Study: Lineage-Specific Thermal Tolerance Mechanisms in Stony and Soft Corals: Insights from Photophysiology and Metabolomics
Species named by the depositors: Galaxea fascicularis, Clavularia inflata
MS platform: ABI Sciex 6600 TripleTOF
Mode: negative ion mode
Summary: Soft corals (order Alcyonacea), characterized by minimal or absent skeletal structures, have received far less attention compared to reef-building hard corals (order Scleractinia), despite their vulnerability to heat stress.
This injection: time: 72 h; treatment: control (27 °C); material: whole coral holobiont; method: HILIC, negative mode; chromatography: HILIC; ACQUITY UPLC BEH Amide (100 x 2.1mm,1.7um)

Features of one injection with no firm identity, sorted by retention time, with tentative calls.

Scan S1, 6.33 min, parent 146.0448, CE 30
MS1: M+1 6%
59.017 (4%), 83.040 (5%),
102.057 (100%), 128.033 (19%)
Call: Losses from the precursor: CO2 to 102.057. The ion is C5H8NO4-. Class: Carboxylic acids and derivatives. This scan alone may not settle the call.

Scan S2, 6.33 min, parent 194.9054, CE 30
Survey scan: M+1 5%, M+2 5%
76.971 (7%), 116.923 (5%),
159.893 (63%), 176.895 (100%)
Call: Reads as inorganic or metal-containing ion.

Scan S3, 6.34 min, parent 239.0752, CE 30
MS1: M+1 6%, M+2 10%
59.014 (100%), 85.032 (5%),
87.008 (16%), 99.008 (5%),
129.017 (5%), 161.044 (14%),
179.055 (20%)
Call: Losses from the precursor: C2H4O2 to 179.055, C6H12O6 to 59.014. Fragment formulas: 179.055 C6H11O6-, 161.044 C6H9O5-, 99.008 C4H3O3-, 87.008 C3H3O3-, 59.014 C2H3O2-. [M+CH3COO]- of C6H12O6; probably myo-Inositol, OC1C(O)C(O)C(O)C(O)C1O or a near isomer. Class: Organooxygen compounds.
Ranked candidates for C6H12O6 [M+CH3COO]-: myo-Inositol, OC1C(O)C(O)C(O)C(O)C1O, p=0.71; not listed, p=0.29

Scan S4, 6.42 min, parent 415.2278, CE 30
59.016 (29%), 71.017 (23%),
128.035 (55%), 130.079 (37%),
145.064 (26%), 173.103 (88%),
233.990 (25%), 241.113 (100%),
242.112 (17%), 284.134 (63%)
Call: The ion is C17H31N6O6-. Class: Polypeptides. This scan alone may not settle the call.

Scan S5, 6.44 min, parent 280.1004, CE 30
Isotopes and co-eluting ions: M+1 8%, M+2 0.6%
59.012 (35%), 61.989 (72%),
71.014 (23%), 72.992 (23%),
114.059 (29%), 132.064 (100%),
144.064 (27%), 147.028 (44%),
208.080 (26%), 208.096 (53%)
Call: Main product ions: 208.080 C7H14NO6-, 147.028 C5H7O5-, 72.992 C2HO3-, 71.014 C3H3O2-, 59.012 C2H3O2-. The ion is C10H18NO8-.

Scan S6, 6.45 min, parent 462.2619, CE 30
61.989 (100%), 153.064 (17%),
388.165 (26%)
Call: Ion formula probably C29H36NO4-.

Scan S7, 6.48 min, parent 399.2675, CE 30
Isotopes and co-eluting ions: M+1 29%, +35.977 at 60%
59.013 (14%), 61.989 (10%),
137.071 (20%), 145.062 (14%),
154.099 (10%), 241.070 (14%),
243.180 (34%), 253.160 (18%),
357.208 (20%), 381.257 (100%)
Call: Losses from the precursor: H2O to 381.257. By mass alone: 59.013 C2H3O2-. Candidate ion formulas, none certain: C21H39N2O3S-, score 0.15.

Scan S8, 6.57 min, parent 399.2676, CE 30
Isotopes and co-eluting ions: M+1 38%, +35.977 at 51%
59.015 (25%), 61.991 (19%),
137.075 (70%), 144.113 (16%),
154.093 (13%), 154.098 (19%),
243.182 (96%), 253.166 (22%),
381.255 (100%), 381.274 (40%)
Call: By mass alone: 59.015 C2H3O2-.

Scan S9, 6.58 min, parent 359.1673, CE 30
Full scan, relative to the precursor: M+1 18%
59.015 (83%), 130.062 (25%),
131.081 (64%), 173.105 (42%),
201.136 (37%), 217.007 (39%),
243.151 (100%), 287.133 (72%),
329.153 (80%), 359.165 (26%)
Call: C13H23N6O6-; most likely C13H24N6O6 as [M-H]-. No structure assigned. Class: Polypeptides. This scan alone may not settle the call.

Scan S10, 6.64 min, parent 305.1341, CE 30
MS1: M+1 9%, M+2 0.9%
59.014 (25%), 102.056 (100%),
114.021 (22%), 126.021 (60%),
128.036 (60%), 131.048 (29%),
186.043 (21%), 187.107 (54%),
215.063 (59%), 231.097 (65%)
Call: Losses from the precursor: C8H13NO5 to 102.056. Ion formula probably C12H21N2O7-. This ion alone may not settle the call.

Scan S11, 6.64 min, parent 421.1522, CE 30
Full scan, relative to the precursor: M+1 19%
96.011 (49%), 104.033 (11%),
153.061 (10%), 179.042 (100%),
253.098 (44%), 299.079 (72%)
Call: By mass alone: 104.033 C3H6NO3-. Candidate ion formulas, none certain: C19H25N4O5S-, score 0.17.

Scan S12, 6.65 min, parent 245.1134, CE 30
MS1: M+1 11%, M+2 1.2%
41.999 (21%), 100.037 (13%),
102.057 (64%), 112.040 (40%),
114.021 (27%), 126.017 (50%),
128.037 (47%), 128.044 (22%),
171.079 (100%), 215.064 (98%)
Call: Ion formula probably C10H17N2O5-. This scan alone may not settle the call.

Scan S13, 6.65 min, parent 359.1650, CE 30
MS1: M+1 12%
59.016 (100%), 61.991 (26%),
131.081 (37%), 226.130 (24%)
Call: The ion is C13H23N6O6-. This scan alone may not settle the call. Much of the strong signal is not assigned to this ion.

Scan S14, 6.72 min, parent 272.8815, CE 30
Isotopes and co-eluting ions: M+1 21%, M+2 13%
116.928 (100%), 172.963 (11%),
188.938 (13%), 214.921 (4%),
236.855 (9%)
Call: Reads as inorganic or metal-containing ion.

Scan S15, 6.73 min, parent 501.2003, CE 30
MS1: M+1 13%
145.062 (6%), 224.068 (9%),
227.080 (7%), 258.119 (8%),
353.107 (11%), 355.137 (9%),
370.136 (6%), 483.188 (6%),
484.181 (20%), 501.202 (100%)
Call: Losses from the precursor: H2O to 483.188. Fragment formulas: 484.181 C18H26N7O9-, 145.062 C5H9N2O3-. [M-H]- of C18H30N8O9; a weak lead is NC(=O)CCC(NC(=O)C(CCC(N)=O)NC(=O)C(CC(N)=O)NC(=O)C(N)CC(N)=O)C(=O)O or something close to it. Class: Polypeptides.
Ranked candidates for C18H30N8O9 [M-H]-: NC(=O)CCC(NC(=O)C(CCC(N)=O)NC(=O)C(CC(N)=O)NC(=O)C(N)CC(N)=O)C(=O)O, p=0.37; not listed, p=0.63
